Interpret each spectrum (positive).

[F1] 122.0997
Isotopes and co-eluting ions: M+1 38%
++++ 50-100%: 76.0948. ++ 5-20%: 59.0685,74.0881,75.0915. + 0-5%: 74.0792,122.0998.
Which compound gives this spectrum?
Precursor loses CH2O2 to 76.0948. Eluted at 7.0 min. Energy setting: 30.

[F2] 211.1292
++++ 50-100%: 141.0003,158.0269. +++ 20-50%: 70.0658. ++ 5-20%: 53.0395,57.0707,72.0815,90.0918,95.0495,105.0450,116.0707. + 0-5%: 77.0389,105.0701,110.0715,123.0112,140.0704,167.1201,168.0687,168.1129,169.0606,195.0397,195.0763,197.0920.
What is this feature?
Low-mass fragments fit 90.0918 C4H12NO+, 72.0815 C4H10N+. Eluted at 7.0 min. Energy setting: 30.

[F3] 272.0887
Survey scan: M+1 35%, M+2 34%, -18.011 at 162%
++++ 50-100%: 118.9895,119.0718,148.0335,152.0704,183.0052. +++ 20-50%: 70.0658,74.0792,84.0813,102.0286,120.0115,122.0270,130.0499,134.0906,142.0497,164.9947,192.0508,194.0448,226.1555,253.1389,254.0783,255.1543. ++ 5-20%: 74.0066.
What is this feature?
Precursor loses H2O to 254.0783. Low-mass fragments fit 152.0704 C8H10NO2+, 142.0497 C6H8NO3+, 130.0499 C5H8NO3+, 84.0813 C5H10N+, 70.0658 C4H8N+. Commonly read as 84.0813 (lysine or pipecolate immonium), 70.0658 (proline immonium), though other structures fit. Eluted at 7.0 min. Energy setting: 30.

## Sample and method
Sample origin: Mus musculus gut microbiota
Instrument: Thermo Q Exactive Orbitrap
This injection: material: culture medium of fecal microbiota; method: HILIC positive mode; dose: 4 g/L; time: 24 h; treatment: 13C-inulin; chromatography: HILIC; SeQuant ZIC-HILIC (150 x 2.1mm, 5um)
Project: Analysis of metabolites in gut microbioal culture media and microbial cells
